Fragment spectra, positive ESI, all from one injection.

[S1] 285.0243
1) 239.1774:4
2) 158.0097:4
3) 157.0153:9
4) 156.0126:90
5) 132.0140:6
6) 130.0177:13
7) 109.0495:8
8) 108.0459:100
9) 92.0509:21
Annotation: [M+H]+ of C10H9ClN4O2S, probably Sulfachloropyridazine, Nc1ccc(S(=O)(=O)Nc2ccc(Cl)nn2)cc1. Elutes at 3.6 min.

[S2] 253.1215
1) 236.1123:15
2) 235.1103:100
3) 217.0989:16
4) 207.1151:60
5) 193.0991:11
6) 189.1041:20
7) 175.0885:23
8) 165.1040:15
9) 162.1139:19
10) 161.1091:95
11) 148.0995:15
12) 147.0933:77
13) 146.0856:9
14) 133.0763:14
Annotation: Mass differences fit H2O to 235.1103, 2 H2O to 217.0989, CH2O2 to 207.1151, CH2O2 + H2O to 189.1041. Formula candidates: C10H22O5P+ 0.76. If right, neutral C10H21O5P, [M+H]+. Under C10H22O5P+: fragment formulas: 235.1103 C10H20O4P+, 217.0989 C10H18O3P+, 207.1151 C9H20O3P+, 193.0991 C8H18O3P+. Elutes at 3.7 min.

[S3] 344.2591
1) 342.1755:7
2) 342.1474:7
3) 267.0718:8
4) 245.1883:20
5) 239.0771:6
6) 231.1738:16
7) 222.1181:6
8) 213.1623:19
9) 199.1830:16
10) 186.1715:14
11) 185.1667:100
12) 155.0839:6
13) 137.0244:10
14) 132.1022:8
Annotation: Ion formula probably C22H34NO2+. Some main peaks are unassigned, so the spectrum may be mixed. Elutes at 3.7 min.

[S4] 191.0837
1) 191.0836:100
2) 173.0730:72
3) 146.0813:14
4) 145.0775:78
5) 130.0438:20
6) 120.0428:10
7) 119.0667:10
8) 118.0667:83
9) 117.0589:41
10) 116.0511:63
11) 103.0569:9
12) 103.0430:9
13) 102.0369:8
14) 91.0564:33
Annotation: Mass differences fit H2O to 173.0730, CH2O2 to 145.0775, C2H5NO2 to 116.0511. Elutes at 3.7 min.

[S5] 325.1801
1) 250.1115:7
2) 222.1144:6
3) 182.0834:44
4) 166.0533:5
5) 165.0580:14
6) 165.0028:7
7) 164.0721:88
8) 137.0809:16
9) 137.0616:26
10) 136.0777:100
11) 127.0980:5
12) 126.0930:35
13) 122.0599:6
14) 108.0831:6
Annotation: Ion formula probably C19H26NaO3+. This ion alone may not settle the call. Some main peaks are unassigned, so the spectrum may be mixed. Elutes at 3.8 min.

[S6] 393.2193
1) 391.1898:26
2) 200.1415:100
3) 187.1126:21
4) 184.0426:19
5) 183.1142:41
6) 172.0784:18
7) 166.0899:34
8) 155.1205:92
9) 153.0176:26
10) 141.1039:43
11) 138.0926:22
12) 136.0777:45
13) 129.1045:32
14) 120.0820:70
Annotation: Small ions: 138.0926 C8H12NO+, 120.0820 C8H10N+. Elutes at 3.8 min.

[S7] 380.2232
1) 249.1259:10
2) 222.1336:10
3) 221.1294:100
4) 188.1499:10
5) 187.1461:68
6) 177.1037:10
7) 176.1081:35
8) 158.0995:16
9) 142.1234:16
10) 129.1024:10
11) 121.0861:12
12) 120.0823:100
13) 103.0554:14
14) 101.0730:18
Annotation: Small ions: 142.1234 C8H16NO+, 103.0554 C8H7+. Elutes at 3.9 min.

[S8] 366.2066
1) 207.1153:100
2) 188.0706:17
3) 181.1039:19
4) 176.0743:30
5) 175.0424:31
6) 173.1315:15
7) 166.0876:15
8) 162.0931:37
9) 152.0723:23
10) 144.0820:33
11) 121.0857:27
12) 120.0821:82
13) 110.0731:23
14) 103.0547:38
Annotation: Ion formula probably C18H28N3O5+. This scan alone may not settle the call. Elutes at 3.9 min.

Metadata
Listed for the study as a whole: Homo sapiens, Rattus norvegicus
Mass spectrometer: maXis
Preparation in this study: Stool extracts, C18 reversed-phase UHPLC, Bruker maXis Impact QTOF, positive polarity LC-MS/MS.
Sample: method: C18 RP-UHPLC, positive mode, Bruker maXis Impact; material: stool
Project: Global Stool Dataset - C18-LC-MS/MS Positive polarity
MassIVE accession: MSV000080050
